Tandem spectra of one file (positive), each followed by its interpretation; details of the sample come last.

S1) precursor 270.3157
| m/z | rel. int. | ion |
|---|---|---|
| 57.0702 | 100 | C4H9+ |
| 58.0734 | 30 |  |
| 71.0852 | 34 | C5H11+ loss of C13H29N |
| 84.0803 | 4 |  |
| 85.1010 | 9 | C6H13+ loss of C12H27N |
| 102.0903 | 7 |  |
| 182.8206 | 4 |  |
| 212.1560 | 4 |  |
| 212.2422 | 5 |  |
| 270.3158 | 17 | precursor |
The ion is C18H40N+. A better scan would help confirm this. (p = 0.98). RT = 3.8 min

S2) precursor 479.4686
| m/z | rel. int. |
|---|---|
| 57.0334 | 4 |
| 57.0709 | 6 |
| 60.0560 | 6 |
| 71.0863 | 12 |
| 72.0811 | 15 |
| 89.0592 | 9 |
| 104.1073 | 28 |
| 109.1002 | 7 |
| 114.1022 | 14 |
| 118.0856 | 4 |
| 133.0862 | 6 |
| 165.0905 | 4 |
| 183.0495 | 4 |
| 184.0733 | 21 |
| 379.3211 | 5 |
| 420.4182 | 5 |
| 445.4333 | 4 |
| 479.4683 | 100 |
Fragments with one fitting formula: 133.0862 C6H13O3+, 118.0856 C5H12NO2+, 114.1022 C5H12N3+, 104.1073 C5H14NO+, 89.0592 C4H9O2+, 72.0811 C4H10N+, 57.0334 C3H5O+. RT = 3.9 min

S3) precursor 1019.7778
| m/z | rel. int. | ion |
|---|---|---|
| 86.0965 | 4 |  |
| 104.1071 | 60 | C5H14NO+ |
| 105.1104 | 5 |  |
| 184.0731 | 8 |  |
| 510.3931 | 100 |  |
| 511.3961 | 38 |  |
| 512.3995 | 10 |  |
Tentative composition C52H113N2O12P2+. (p = 0.87). RT = 4.6 min

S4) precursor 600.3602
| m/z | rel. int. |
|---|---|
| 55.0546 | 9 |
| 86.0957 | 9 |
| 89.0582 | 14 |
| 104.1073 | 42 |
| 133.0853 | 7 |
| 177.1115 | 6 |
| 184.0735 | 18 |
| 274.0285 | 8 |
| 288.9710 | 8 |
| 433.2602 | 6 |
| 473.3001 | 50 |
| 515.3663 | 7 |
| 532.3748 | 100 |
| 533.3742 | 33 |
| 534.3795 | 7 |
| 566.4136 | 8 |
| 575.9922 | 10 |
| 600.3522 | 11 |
Fragments with one fitting formula: 104.1073 C5H14NO+, 86.0957 C5H12N+, 55.0546 C4H7+. RT = 4.7 min

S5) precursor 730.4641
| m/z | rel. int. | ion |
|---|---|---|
| 55.0542 | 7 | C4H7+ |
| 57.0692 | 52 | C4H9+ |
| 58.0728 | 7 |  |
| 71.0860 | 25 | C5H11+ |
| 85.1014 | 12 | C6H13+ |
| 86.0968 | 100 | C5H12N+ |
| 86.1181 | 5 |  |
| 87.0998 | 5 |  |
| 105.0696 | 5 | C8H9+ |
| 131.0847 | 7 | C10H11+ |
| 146.9818 | 26 | C2H5NaO4P+ |
| 159.0795 | 7 | C11H11O+ |
| 184.0743 | 14 |  |
| 202.0648 | 6 | C15H8N+ |
| 265.1042 | 8 | C12H18NaO5+ |
| 444.0998 | 5 |  |
| 547.3973 | 32 |  |
| 548.4004 | 10 |  |
Tentatively the lipid PC 28:1;O2 (C36H70NO10P, [M+Na]+). A better scan would help confirm this. (p = 0.90). RT = 4.8 min

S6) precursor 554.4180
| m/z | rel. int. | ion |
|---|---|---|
| 55.0543 | 13 | C4H7+ |
| 56.0486 | 4 |  |
| 58.0652 | 4 |  |
| 60.0811 | 55 | C3H10N+ |
| 67.0553 | 5 |  |
| 69.0701 | 17 | C5H9+ |
| 70.0649 | 4 |  |
| 71.0724 | 6 |  |
| 79.0536 | 8 | C6H7+ |
| 81.0712 | 8 |  |
| 85.0276 | 19 | C4H5O2+ |
| 86.0968 | 79 | C5H12N+ |
| 87.1001 | 6 |  |
| 104.1067 | 100 | C5H14NO+ |
| 111.0549 | 4 |  |
| 125.0000 | 40 | C2H6O4P+ |
| 166.0639 | 5 |  |
| 184.0738 | 20 |  |
Tentative composition C28H61NO7P+. (p = 0.58). RT = 4.8 min

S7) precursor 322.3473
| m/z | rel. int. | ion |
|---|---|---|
| 55.0551 | 15 | C4H7+ |
| 56.0487 | 10 | C3H6N+ |
| 57.0688 | 10 |  |
| 67.0551 | 9 | C5H7+ |
| 69.0346 | 4 |  |
| 69.0703 | 12 | C5H9+ |
| 71.0856 | 10 | C5H11+ |
| 81.0693 | 5 | C6H9+ |
| 83.0850 | 15 | C6H11+ |
| 84.0865 | 9 |  |
| 95.0864 | 7 | C7H11+ |
| 97.0666 | 5 |  |
| 97.1018 | 9 | C7H13+ |
| 109.1006 | 19 | C8H13+ |
| 192.9560 | 8 |  |
| 257.1494 | 4 |  |
| 259.2070 | 4 |  |
| 322.3462 | 100 | precursor |
Tentative composition C22H44N+. (p = 0.81). RT = 5.1 min

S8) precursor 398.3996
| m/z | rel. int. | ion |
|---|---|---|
| 55.0184 | 22 | C3H3O+ |
| 55.0546 | 100 | C4H7+ |
| 56.0584 | 12 |  |
| 57.0349 | 24 |  |
| 57.0693 | 19 | C4H9+ |
| 67.0548 | 22 | C5H7+ |
| 69.0702 | 28 | C5H9+ |
| 81.0709 | 21 |  |
| 91.0548 | 14 | C7H7+ |
| 95.0850 | 10 | C7H11+ |
| 96.0893 | 16 |  |
| 98.9838 | 11 |  |
| 119.0587 | 14 |  |
| 136.0895 | 13 |  |
| 142.0657 | 15 |  |
| 228.0023 | 16 |  |
| 238.1166 | 16 |  |
| 287.1273 | 13 |  |
Tentative composition C25H52NO2+. (p = 0.65). RT = 5.1 min

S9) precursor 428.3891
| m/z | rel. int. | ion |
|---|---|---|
| 57.0706 | 11 | C4H9+ |
| 95.0860 | 7 | C7H11+ |
| 120.0809 | 14 | C8H10N+ |
| 125.0002 | 8 |  |
| 129.0285 | 9 |  |
| 131.0729 | 17 | C9H9N+• |
| 144.0795 | 29 |  |
| 146.0964 | 100 | C10H12N+ |
| 158.0958 | 33 | C11H12N+ |
| 160.1120 | 12 | C11H14N+ |
| 166.0563 | 8 |  |
| 175.1294 | 8 |  |
| 176.1076 | 47 | C11H14NO+ |
| 177.1089 | 11 |  |
| 232.1673 | 8 |  |
| 246.1853 | 13 | C16H24NO+ loss of C13H26 |
| 256.2057 | 14 | C18H26N+ loss of C11H24O |
| 284.2353 | 11 |  |
Tentative composition C29H50NO+. (p = 0.86). RT = 5.2 min.
Possible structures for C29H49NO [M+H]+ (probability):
10% CCCC1C=C2NC(=O)CCC2(C)C2CCC3(C)C(C(C)CCCC(C)C)CCC3C12
90% none of these

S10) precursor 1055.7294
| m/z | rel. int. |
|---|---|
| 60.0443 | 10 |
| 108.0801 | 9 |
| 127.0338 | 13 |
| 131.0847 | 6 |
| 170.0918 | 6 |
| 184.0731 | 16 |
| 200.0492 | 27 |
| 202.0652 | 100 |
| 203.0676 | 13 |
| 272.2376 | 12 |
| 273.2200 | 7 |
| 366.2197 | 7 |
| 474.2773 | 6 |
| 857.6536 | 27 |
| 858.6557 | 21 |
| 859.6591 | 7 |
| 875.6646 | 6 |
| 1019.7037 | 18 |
Precursor loses 2 H2O to 1019.7037. Fragments with one fitting formula: 170.0918 C7H12N3O2+, 108.0801 C7H10N+, 60.0443 C2H6NO+. RT = 5.3 min

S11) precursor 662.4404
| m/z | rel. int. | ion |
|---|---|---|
| 86.0961 | 10 | C5H12N+ |
| 104.1049 | 3 |  |
| 184.0734 | 100 |  |
| 185.0769 | 10 |  |
| 186.0788 | 3 |  |
Probably PS O-28:2, C34H64NO9P, as [M+H]+. (p = 0.72). RT = 5.4 min

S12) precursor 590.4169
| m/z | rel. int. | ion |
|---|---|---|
| 86.0963 | 9 | C5H12N+ |
| 87.0991 | 4 |  |
| 104.1070 | 100 | C5H14NO+ |
| 105.1109 | 15 |  |
| 184.0734 | 6 |  |
| 187.1470 | 3 |  |
| 531.3433 | 81 | C26H53NaO7P+ loss of C3H9N |
| 532.3439 | 25 |  |
| 533.3455 | 11 |  |
| 590.4177 | 57 | precursor |
Likely formula C29H62NO7P ([M+Na]+, ion C29H62NNaO7P+). (p = 0.88). RT = 5.6 min.
Possible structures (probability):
9% CCCCCCCCCCCCCCCCCCC(COCC(O)COP(=O)([O-])OCC[N+](C)(C)C)OC as [M+Na]+ (in silico)
7% CCCCCCCCCCCCCCCCCCOCC(OC)C(COP(=O)(O)OCC[N+](C)(C)C)OC as [M+Na]+
84% none of these

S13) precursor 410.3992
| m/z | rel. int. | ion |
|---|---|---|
| 55.0542 | 3 | C4H7+ |
| 67.0526 | 3 |  |
| 69.0704 | 3 | C5H9+ |
| 72.0448 | 3 | C3H6NO+ |
| 129.0268 | 4 |  |
| 129.0689 | 3 |  |
| 184.0735 | 3 |  |
| 263.0895 | 2 |  |
| 291.0778 | 4 |  |
| 329.2070 | 2 |  |
| 336.3598 | 2 |  |
| 351.1990 | 2 |  |
| 392.3882 | 44 | C26H50NO+ loss of H2O |
| 393.3918 | 17 |  |
| 394.3695 | 2 | C25H48NO2+ loss of CH4 |
| 394.4030 | 5 |  |
| 395.4087 | 2 |  |
| 410.3985 | 100 | precursor |
Tentatively the lipid NAE 24:1 (C26H51NO2, [M+H]+). (p = 0.58). RT = 5.6 min

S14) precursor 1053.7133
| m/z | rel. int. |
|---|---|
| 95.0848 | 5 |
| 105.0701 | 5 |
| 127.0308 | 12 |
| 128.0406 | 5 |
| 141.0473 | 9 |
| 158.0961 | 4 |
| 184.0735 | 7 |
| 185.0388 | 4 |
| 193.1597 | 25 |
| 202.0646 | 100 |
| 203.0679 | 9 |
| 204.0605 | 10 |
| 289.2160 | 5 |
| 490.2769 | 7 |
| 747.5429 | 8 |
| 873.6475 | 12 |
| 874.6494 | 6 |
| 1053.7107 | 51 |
Tentative composition C58H101O16+. Another ion of the same compound would help confirm this. Much of the strong signal is not assigned to this ion. RT = 6.0 min

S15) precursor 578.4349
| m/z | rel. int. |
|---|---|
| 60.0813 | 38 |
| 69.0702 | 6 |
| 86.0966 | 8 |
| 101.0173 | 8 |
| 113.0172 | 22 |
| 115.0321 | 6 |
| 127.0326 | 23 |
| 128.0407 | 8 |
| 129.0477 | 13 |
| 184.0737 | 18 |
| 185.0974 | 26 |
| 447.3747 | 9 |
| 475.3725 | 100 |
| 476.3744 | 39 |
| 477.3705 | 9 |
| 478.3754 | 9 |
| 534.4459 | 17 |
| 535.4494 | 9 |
Fragments with one fitting formula: 86.0966 C5H12N+, 69.0702 C5H9+, 60.0813 C3H10N+. RT = 6.1 min

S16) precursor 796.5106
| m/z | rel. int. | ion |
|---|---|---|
| 86.0968 | 9 | C5H12N+ |
| 138.0558 | 3 | C7H8NO2+ |
| 147.1181 | 5 |  |
| 184.0737 | 20 |  |
| 383.7426 | 5 |  |
| 400.1947 | 3 |  |
| 513.4299 | 3 | C34H57O3+ |
| 613.4434 | 16 |  |
| 614.4498 | 5 | C32H66NNaO6P+ loss of C9H10O4 |
| 692.3643 | 3 |  |
| 700.8541 | 4 |  |
| 737.4362 | 26 | C38H67NaO10P+ loss of C3H9N |
| 738.4417 | 14 | C38H68NaO10P+• |
| 739.4173 | 12 |  |
| 740.4263 | 11 |  |
| 759.4388 | 3 |  |
| 762.5040 | 3 |  |
| 796.5099 | 100 | precursor |
Probably PS 35:2, C41H76NO10P, as [M+Na]+. Another ion of the same compound would help confirm this. (p = 0.82). RT = 6.2 min

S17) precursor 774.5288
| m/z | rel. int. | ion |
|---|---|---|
| 79.0541 | 7 | C6H7+ |
| 124.9967 | 4 |  |
| 135.0909 | 4 |  |
| 136.1119 | 3 |  |
| 184.0739 | 100 |  |
| 185.0751 | 11 |  |
| 211.2031 | 5 |  |
| 392.1178 | 4 |  |
| 681.4297 | 4 |  |
| 715.3999 | 4 |  |
| 724.4447 | 3 |  |
| 724.4907 | 67 | C40H71NO8P+ loss of CH6O2 |
| 725.4921 | 67 |  |
| 726.4924 | 13 |  |
Likely formula C41H76NO10P ([M+H]+, ion C41H77NO10P+). Likely class: Glycerophospholipids. (p = 0.85). RT = 6.3 min

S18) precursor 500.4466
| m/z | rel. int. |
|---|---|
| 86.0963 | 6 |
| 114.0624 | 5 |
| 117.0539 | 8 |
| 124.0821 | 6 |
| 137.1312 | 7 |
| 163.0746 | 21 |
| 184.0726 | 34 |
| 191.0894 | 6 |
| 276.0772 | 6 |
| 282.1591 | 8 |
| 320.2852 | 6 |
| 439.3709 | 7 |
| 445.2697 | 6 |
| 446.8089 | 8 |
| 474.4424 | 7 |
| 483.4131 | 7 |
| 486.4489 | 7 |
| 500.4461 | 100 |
Fragments with one fitting formula: 117.0539 C5H9O3+, 86.0963 C5H12N+. RT = 6.4 min

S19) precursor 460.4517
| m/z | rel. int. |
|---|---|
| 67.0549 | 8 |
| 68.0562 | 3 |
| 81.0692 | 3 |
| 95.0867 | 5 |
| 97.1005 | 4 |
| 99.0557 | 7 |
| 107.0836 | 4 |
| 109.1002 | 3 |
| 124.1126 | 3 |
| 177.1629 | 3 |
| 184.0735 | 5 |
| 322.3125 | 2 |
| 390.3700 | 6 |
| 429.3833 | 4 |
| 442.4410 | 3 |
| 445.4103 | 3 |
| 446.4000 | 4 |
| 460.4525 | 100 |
Precursor loses H2O to 442.4410. Fragments with one fitting formula: 124.1126 C8H14N+, 99.0557 C4H7N2O+, 97.1005 C7H13+, 81.0692 C6H9+. RT = 6.4 min

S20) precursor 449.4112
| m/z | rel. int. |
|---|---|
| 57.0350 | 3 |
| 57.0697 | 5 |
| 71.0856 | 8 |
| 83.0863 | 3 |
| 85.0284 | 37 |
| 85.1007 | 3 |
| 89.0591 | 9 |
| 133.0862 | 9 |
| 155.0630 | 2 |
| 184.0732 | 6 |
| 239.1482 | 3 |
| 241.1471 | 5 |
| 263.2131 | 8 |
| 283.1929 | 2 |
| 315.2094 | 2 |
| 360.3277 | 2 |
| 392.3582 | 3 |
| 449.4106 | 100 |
Fragments with one fitting formula: 133.0862 C6H13O3+, 89.0591 C4H9O2+, 85.1007 C6H13+, 85.0284 C4H5O2+, 71.0856 C5H11+, 57.0697 C4H9+. RT = 6.5 min

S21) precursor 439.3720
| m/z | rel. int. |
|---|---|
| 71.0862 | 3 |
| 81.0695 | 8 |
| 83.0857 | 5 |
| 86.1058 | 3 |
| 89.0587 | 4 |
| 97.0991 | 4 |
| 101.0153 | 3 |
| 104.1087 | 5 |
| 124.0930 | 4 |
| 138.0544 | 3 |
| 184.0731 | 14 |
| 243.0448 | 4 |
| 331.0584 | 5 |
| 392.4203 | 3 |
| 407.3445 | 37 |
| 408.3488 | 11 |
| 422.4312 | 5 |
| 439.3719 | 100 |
Precursor loses CH4O to 407.3445. Fragments with one fitting formula: 83.0857 C6H11+, 81.0695 C6H9+. RT = 6.5 min

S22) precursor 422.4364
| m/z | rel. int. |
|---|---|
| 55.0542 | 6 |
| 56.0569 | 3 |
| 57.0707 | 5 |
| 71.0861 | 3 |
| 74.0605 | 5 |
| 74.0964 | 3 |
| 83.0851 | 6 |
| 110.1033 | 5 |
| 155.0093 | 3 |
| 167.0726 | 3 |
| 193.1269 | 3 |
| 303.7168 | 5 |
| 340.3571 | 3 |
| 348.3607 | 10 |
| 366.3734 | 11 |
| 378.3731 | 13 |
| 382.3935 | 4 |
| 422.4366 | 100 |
The ion is C28H56NO+. RT = 6.6 min

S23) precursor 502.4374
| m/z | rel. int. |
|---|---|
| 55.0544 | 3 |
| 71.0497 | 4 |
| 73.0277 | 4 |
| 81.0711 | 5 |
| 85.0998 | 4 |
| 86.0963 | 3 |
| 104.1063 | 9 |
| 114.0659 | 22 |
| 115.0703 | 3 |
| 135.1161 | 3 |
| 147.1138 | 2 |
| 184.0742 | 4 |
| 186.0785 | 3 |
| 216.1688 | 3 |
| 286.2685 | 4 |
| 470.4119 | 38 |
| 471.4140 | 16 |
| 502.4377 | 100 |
Fragments with one fitting formula: 135.1161 C10H15+, 114.0659 C4H8N3O+, 104.1063 C5H14NO+, 86.0963 C5H12N+, 73.0277 C3H5O2+, 71.0497 C4H7O+, 55.0544 C4H7+. RT = 6.7 min

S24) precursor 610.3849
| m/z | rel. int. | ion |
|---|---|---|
| 55.0550 | 95 | C4H7+ |
| 57.0340 | 28 | C3H5O+ |
| 60.0807 | 24 | C3H10N+ |
| 67.0548 | 69 | C5H7+ |
| 69.0701 | 60 | C5H9+ |
| 79.0543 | 31 | C6H7+ |
| 81.0697 | 49 | C6H9+ |
| 83.0855 | 23 | C6H11+ |
| 85.0280 | 66 | C4H5O2+ |
| 86.0968 | 54 | C5H12N+ |
| 91.0533 | 28 | C7H7+ |
| 93.0694 | 57 | C7H9+ |
| 95.0846 | 58 | C7H11+ |
| 97.1006 | 40 | C7H13+ |
| 109.1015 | 22 | C8H13+ |
| 120.9660 | 100 |  |
| 121.1001 | 36 |  |
| 154.0853 | 25 | C8H12NO2+ |
Tentative composition C31H58NNaO7P+. A better scan would help confirm this. (p = 0.79). RT = 6.7 min

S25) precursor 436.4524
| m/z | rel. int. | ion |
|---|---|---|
| 55.0545 | 100 | C4H7+ |
| 57.0710 | 38 |  |
| 58.0650 | 21 | C3H8N+ |
| 67.0535 | 24 | C5H7+ |
| 69.0699 | 23 | C5H9+ |
| 71.0860 | 99 | C5H11+ |
| 81.0704 | 28 | C6H9+ |
| 83.0855 | 52 | C6H11+ |
| 93.0691 | 40 | C7H9+ |
| 95.0858 | 43 | C7H11+ |
| 96.0893 | 40 |  |
| 97.1004 | 21 | C7H13+ |
| 109.1002 | 31 | C8H13+ |
| 184.0743 | 23 |  |
| 348.3601 | 25 |  |
| 362.3756 | 27 |  |
| 418.4383 | 22 |  |
| 436.4511 | 35 | precursor |
Tentative composition C29H58NO+. (p = 0.60). RT = 6.9 min

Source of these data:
Organism or sample type: Tunicata
Instrument: 6545 Q-TOF LC/MS
Preparation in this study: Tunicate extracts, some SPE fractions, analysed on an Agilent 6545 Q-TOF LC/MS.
Material: tunicate
Method: Agilent 6545 Q-TOF LC/MS
Project: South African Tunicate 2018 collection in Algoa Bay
